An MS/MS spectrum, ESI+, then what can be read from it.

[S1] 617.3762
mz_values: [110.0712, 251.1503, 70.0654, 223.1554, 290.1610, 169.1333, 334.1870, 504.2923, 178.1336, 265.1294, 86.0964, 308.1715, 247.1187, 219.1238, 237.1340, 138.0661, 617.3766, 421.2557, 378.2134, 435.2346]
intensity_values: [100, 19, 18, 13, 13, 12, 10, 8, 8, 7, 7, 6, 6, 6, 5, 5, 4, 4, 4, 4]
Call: Ion C30H49N8O6+, likely [M+H]+ of C30H48N8O6; structure open. (p = 0.81). Eluted at 233 s.
Structure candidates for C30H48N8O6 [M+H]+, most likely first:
CCC(C)C1NC(=O)C(CC(C)C)NC(=O)C(Cc2cnc[nH]2)NC(=O)C(C(C)C)NC(=O)C2CCCN2C(=O)CNC1=O (in silico), p=0.08
CC(C)CC1NC(=O)C(C(C)C)N(C)C(=O)C(Cc2cnc[nH]2)NC(=O)C(C(C)C)NC(=O)C2CCCN2C(=O)CNC1=O (in silico), p=0.03
not listed, p=0.89
Annotated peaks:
70.0654 C4H8N+
86.0964 C5H12N+
110.0712 C5H8N3+
138.0661 C6H8N3O+
169.1333 C9H17N2O+
178.1336 C10H16N3+
219.1238 C11H15N4O+
223.1554 C11H19N4O+
237.1340 C11H17N4O2+
247.1187 C12H15N4O2+
251.1503 C12H19N4O2+
265.1294 C12H17N4O3+
290.1610 C14H20N5O2+
308.1715 C14H22N5O3+
334.1870 C16H24N5O3+
421.2557 C20H33N6O4+
504.2923 C24H38N7O5+
617.3766 precursor

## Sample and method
Source given for the study: environmental samples
Mass spectrometer: Q Exactive
Method: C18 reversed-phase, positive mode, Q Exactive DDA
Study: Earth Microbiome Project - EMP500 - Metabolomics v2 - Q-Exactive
